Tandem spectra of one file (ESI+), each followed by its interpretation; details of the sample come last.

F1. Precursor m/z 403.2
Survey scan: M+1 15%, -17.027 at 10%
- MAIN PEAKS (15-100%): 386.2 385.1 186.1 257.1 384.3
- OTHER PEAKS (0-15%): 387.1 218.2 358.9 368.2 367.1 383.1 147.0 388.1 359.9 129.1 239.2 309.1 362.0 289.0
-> Tentative composition C18H36NaO8+. This spectrum alone may not be enough to confirm it. RT 36.1 min. Energy setting: 35.

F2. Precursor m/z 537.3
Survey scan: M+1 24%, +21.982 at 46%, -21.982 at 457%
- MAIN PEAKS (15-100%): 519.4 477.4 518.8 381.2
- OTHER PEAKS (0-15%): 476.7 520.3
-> Tentative composition C33H46O4P+. This spectrum alone may not be enough to confirm it. RT 20.9 min. Energy setting: 35.

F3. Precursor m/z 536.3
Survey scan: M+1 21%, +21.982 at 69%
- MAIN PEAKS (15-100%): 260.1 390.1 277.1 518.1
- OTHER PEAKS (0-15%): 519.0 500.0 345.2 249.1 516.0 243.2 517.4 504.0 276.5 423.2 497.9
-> Tentative composition C26H42N5O7+. This spectrum alone may not be enough to confirm it. (p = 0.77). RT 26.4 min. Energy setting: 35.

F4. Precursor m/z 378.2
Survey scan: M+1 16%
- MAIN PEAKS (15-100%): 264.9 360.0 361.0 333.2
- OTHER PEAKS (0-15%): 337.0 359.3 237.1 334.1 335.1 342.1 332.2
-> Tentative composition C19H28N3O5+. This spectrum alone may not be enough to confirm it. RT 41.3 min. Energy setting: 35.

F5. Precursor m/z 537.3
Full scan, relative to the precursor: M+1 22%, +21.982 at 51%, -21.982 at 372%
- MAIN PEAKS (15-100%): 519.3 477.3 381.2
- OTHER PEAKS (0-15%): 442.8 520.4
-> Tentative composition C33H46O4P+. This spectrum alone may not be enough to confirm it. (p = 0.63). RT 16.7 min. Energy setting: 35.
Ranked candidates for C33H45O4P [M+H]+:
  tris[4-(2-methylbutan-2-yl)phenyl] phosphate, CCC(C)(C)c1ccc(OP(=O)(Oc2ccc(C(C)(C)CC)cc2)Oc2ccc(C(C)(C)CC)cc2)cc1 (23%)
  tris[2-(2-methylbutan-2-yl)phenyl] phosphate, CCC(C)(C)c1ccccc1OP(=O)(Oc1ccccc1C(C)(C)CC)Oc1ccccc1C(C)(C)CC (6%)
  other (71%)

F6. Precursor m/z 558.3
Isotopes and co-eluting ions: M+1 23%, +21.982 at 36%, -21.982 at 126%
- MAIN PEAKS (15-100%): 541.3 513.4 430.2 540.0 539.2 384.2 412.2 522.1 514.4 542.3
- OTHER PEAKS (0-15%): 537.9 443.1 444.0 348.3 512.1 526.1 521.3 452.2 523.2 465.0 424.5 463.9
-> Tentative composition C27H44NO11+. This spectrum alone may not be enough to confirm it. RT 28.0 min. Energy setting: 35.

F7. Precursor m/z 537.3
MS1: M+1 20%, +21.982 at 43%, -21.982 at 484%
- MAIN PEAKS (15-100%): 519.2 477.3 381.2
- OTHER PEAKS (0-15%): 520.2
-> Tentative composition C33H46O4P+. This spectrum alone may not be enough to confirm it. RT 20.7 min. Energy setting: 35.

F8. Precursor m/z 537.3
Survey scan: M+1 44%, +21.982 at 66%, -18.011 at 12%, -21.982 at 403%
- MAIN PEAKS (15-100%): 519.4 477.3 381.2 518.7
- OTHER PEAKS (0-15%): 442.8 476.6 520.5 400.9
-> Tentative composition C33H46O4P+. This spectrum alone may not be enough to confirm it. RT 16.7 min. Energy setting: 35.

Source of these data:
Organism or sample type: Homo sapiens
Mass spectrometer: Thermo LTQ XL
Treatment: exercise on treadmill
Method: gel loaded with 175ug_Peptide
Fraction: gel slice 13
Material: sweat
This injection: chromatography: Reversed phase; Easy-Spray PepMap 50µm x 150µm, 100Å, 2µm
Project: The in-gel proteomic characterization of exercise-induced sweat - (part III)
